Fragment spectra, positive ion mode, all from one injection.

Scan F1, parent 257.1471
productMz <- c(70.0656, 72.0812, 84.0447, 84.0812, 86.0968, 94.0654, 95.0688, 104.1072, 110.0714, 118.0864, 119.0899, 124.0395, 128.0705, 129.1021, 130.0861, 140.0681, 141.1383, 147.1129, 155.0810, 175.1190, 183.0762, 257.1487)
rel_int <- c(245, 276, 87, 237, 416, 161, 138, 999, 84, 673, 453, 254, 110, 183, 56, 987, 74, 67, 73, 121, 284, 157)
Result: Ion formula probably C10H22N2NaO4+. This scan alone may not settle the call. Elutes at 1.3 min.
Assigned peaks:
- 70.0656: C4H8N+
- 72.0812: C4H10N+
- 84.0447: C4H6NO+
- 84.0812: C5H10N+
- 86.0968: C5H12N+
- 94.0654: C6H8N+
- 104.1072: C5H14NO+
- 118.0864: C5H12NO2+
- 124.0395: C6H6NO2+
- 128.0705: C6H10NO2+
- 129.1021: C6H13N2O+
- 130.0861: C6H12NO2+
- 140.0681: C5H11NNaO2+
- 141.1383: C8H17N2+
- 147.1129: C6H15N2O2+
- 155.0810: C7H11N2O2+
- 257.1487: C10H22N2NaO4+ (precursor)

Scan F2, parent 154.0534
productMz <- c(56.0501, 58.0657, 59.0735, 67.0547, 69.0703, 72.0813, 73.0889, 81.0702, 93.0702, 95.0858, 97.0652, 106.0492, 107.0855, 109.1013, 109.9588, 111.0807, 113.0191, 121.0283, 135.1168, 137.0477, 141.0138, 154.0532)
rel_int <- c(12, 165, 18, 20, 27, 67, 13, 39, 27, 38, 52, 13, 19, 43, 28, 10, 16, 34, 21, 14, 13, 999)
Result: Ion formula probably C4H12NO3S+. This spectrum alone may not be enough to confirm it. Elutes at 1.4 min.

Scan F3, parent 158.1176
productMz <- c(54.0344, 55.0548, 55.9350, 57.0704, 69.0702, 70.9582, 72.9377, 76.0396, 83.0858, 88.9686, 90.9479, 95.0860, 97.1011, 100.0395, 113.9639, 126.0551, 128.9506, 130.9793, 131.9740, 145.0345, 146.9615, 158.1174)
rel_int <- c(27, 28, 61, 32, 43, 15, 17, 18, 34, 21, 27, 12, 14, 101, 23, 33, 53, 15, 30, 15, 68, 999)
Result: Ion formula probably C8H16NO2+. Elutes at 1.5 min.

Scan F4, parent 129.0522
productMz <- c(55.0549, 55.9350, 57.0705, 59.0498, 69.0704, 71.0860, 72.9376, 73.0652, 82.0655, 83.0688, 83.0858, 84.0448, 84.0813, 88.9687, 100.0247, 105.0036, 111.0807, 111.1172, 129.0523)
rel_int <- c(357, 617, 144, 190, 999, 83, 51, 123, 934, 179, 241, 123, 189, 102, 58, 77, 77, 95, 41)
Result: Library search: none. No formula scored well. Low-mass fragments fit 84.0448 C4H6NO+, 73.0652 C4H9O+, 59.0498 C3H7O+, 57.0705 C4H9+. Elutes at 1.5 min.

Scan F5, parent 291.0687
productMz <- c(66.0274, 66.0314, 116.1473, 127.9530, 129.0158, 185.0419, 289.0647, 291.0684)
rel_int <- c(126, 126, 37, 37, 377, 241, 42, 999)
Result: Likely formula C9H16O9 ([M+Na]+, ion C9H16NaO9+). Elutes at 1.5 min.
Assigned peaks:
- 129.0158: C3H6NaO4+
- 185.0419: C6H10NaO5+
Structure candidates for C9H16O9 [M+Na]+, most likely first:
- 2-(beta-mannosyl)-glyceric acid, O=C(O)C(CO)OC1OC(CO)C(O)C(O)C1O: 0.43
- beta-mannosylglycerate, O=C(OC1OC(CO)C(O)C(O)C1O)C(O)CO: 0.10
- O=C(O)OCCOC1OC(CO)C(O)C(O)C1O: 0.04
- none of these: 0.43

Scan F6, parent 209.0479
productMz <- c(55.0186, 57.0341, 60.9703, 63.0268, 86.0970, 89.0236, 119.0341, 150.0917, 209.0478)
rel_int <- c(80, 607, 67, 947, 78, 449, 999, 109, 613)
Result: Ion formula probably C7H13O5S+. Elutes at 1.6 min.
Assigned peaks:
- 55.0186: C3H3O+
- 57.0341: C3H5O+
- 63.0268: C2H7S+
- 89.0236: C3H5O3+
- 119.0341: C4H7O4+ loss of C3H6OS
- 209.0478: C7H13O5S+ (precursor)
Structure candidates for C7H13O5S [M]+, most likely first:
- C[S+](C)CC(C(=O)O)C(O)C(=O)O (in silico): 0.09
- C[S+](C)CC(O)C(O)C(=O)C(=O)O (in silico): 0.07
- none of these: 0.84

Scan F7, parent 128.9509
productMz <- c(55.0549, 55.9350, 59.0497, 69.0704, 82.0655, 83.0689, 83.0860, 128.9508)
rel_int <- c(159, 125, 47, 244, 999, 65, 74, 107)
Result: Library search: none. No formula scored well. Elutes at 1.6 min.

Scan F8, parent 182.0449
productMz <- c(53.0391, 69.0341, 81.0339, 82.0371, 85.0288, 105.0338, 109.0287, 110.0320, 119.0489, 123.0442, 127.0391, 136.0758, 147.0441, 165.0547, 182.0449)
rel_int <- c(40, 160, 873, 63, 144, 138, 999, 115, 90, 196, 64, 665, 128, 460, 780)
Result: Ion formula probably C8H8NO4+. Elutes at 1.8 min.
Assigned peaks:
- 53.0391: C4H5+
- 69.0341: C4H5O+
- 81.0339: C5H5O+
- 85.0288: C4H5O2+ loss of C4H3NO2
- 105.0338: C7H5O+ loss of CH3NO3
- 109.0287: C6H5O2+ loss of C2H3NO2
- 123.0442: C7H7O2+ loss of CHNO2
- 127.0391: C6H7O3+ loss of C2HNO
- 182.0449: C8H8NO4+ (precursor)

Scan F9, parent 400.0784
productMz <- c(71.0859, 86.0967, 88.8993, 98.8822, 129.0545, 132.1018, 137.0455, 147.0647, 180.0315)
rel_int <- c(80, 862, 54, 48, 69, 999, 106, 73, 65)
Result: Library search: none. No formula scored well. Low-mass fragments fit 132.1018 C6H14NO2+, 129.0545 C6H9O3+, 86.0967 C5H12N+, 71.0859 C5H11+. Often a marker: 86.0967 (leucine or isoleucine immonium); isomers are possible. Elutes at 2.1 min.

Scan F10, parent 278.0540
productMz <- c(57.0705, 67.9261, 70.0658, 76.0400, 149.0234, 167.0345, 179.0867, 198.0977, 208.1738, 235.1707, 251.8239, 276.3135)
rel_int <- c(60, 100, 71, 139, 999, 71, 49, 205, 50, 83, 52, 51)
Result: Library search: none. Ranked ion formulas (unconfirmed): C9H13ClN3O5+ (52% of fragment height). Losses from the precursor: SO3 to 198.0977. Low-mass fragments fit 76.0400 C2H6NO2+, 70.0658 C4H8N+, 57.0705 C4H9+. Elutes at 2.3 min.

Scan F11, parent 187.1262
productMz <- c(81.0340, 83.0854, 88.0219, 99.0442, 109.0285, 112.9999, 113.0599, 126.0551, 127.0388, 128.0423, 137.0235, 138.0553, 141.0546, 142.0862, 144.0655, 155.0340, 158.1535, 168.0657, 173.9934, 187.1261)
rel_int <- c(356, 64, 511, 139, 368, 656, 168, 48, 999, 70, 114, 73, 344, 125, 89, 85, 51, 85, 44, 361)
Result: Ion formula probably C9H19N2S+. This spectrum alone may not be enough to confirm it. Some main peaks are unassigned, so the spectrum may be mixed. Elutes at 2.5 min.

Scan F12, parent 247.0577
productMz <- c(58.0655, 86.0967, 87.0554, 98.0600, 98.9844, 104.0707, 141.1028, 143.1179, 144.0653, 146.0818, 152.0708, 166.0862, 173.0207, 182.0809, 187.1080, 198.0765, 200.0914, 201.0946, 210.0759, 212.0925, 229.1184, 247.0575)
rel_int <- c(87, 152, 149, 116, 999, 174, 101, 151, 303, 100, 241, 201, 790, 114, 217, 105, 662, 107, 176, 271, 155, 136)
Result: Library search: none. No formula scored well. Low-mass fragments fit 144.0653 C6H10NO3+, 104.0707 C4H10NO2+, 98.0600 C5H8NO+, 87.0554 C3H7N2O+, 86.0967 C5H12N+, 58.0655 C3H8N+. Often a marker: 86.0967 (leucine or isoleucine immonium); isomers are possible. Elutes at 2.5 min.

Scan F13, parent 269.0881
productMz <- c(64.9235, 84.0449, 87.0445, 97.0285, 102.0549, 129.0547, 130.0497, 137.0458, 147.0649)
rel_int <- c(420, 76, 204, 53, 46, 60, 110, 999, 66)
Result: [M+H]+ of C10H12N4O5; a weak lead is Inosine, O=c1nc[nH]c2c1ncn2C1OC(CO)C(O)C1O or something close to it. Elutes at 2.6 min.
Assigned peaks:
- 84.0449: C4H6NO+
- 87.0445: C4H7O2+
- 97.0285: C5H5O2+
- 102.0549: C4H8NO2+
- 129.0547: C6H9O3+
- 130.0497: C5H8NO3+
- 137.0458: C5H5N4O+
- 147.0649: C6H11O4+
Structure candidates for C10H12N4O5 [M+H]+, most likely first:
- Allopurinol riboside, OCC1OC(n2ncc3c(O)ncnc32)C(O)C1O: 0.30
- Inosine, O=c1nc[nH]c2c1ncn2C1OC(CO)C(O)C1O: 0.30
- none of these: 0.40

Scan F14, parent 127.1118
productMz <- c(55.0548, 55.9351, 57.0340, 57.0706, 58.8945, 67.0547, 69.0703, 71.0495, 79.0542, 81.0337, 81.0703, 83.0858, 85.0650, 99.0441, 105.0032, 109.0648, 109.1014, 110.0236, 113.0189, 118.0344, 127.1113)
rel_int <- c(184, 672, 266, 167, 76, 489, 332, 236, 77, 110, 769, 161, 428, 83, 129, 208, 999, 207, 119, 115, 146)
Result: Likely formula C8H14O ([M+H]+, ion C8H15O+). Elutes at 3.0 min.
Assigned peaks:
- 55.0548: C4H7+ loss of C4H8O
- 57.0340: C3H5O+ loss of C5H10
- 57.0706: C4H9+ loss of C4H6O
- 67.0547: C5H7+ loss of C3H8O
- 69.0703: C5H9+ loss of C3H6O
- 71.0495: C4H7O+ loss of C4H8
- 79.0542: C6H7+ loss of C2H8O
- 81.0703: C6H9+ loss of C2H6O
- 83.0858: C6H11+ loss of C2H4O
- 85.0650: C5H9O+ loss of C3H6
- 109.1014: C8H13+ loss of H2O
- 127.1113: C8H15O+ (precursor)
Structure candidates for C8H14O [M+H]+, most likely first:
- Oct-1-en-3-one, C=CC(=O)CCCCC: 0.34
- 2-methylhept-4-enal, CCC=CCC(C)C=O: 0.14
- 5-Octenal, CCC=CCCCC=O: 0.11
- 6-methylhept-5-enal, CC(C)=CCCCC=O: 0.06
- 2,5-dimethylhex-4-enal, CC(C)=CCC(C)C=O: 0.05
- none of these: 0.30

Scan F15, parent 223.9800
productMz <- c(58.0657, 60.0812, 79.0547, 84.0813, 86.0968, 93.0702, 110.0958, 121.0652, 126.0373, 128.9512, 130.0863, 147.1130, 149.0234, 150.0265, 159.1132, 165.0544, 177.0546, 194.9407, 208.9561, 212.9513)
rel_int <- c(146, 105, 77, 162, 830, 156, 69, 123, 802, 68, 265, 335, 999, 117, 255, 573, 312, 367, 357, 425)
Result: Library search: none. No formula scored well. Elutes at 3.1 min.

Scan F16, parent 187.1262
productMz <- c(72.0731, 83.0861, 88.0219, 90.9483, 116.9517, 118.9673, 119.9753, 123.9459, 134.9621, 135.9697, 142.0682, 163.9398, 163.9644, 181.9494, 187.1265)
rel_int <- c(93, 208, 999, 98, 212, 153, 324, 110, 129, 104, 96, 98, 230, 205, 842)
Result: Ion formula probably C9H19N2S+. Elutes at 4.1 min.

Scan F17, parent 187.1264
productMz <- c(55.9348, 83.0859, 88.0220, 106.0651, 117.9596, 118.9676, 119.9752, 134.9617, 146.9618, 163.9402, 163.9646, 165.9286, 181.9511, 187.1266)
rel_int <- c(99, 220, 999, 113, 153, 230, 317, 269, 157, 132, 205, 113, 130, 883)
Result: Likely inorganic or metal-containing ion. Elutes at 4.8 min.

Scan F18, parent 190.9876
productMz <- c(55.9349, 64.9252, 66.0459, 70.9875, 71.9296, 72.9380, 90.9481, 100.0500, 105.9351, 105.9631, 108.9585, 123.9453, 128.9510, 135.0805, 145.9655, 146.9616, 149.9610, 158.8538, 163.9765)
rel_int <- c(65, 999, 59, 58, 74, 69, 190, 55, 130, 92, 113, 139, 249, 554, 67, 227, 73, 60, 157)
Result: Likely inorganic or metal-containing ion. Elutes at 5.5 min.

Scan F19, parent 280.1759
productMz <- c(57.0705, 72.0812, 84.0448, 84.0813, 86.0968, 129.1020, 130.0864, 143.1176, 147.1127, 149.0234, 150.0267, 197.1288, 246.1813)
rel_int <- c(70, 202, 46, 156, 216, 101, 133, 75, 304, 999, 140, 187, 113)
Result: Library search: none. No formula scored well. Low-mass fragments fit 147.1127 C6H15N2O2+, 130.0864 C6H12NO2+, 86.0968 C5H12N+, 84.0813 C5H10N+, 72.0812 C4H10N+, 57.0705 C4H9+. Often a marker: 86.0968 (leucine or isoleucine immonium), 84.0813 (lysine or pipecolate immonium); isomers are possible. Elutes at 5.6 min.

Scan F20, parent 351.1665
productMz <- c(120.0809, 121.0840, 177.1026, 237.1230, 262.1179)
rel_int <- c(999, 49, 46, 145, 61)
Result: Ion formula probably C16H23N4O5+. Elutes at 6.2 min.
Assigned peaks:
- 120.0809: C8H10N+
- 177.1026: C10H13N2O+
- 237.1230: C12H17N2O3+
Structure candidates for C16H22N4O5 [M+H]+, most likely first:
- CC(NC(=O)C(Cc1ccccc1)NC(=O)CN)C(=O)NCC(=O)O (in silico): 0.09
- Gly-Phe-Gln, NCC(=O)NC(Cc1ccccc1)C(=O)NC(CCC(N)=O)C(=O)O: 0.08
- none of these: 0.83

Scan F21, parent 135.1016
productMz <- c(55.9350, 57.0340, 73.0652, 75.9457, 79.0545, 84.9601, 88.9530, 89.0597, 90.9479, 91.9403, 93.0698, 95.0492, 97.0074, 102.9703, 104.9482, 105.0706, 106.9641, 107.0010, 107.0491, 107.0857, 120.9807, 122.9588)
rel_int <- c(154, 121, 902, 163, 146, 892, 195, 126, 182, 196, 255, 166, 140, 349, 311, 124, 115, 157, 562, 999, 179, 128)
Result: Likely formula C6H14O3 ([M+H]+, ion C6H15O3+). Some main peaks are unassigned, so the spectrum may be mixed. Elutes at 6.3 min.

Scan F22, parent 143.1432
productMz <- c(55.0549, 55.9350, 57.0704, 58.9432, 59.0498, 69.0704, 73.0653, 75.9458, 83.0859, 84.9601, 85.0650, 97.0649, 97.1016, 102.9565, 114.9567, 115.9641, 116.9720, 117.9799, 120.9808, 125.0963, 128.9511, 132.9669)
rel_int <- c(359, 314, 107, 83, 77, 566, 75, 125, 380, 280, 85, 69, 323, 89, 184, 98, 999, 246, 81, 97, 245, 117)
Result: Likely formula C9H18O ([M+H]+, ion C9H19O+). Some main peaks are unassigned, so the spectrum may be mixed. Elutes at 6.8 min.

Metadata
Source: Pavona decussata
Acquired on: ThermoTM Q-ExactiveTM mass spectrometer
Preparation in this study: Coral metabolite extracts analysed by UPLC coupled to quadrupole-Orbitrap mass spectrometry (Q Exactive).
Sample metadata: material: coral
Project: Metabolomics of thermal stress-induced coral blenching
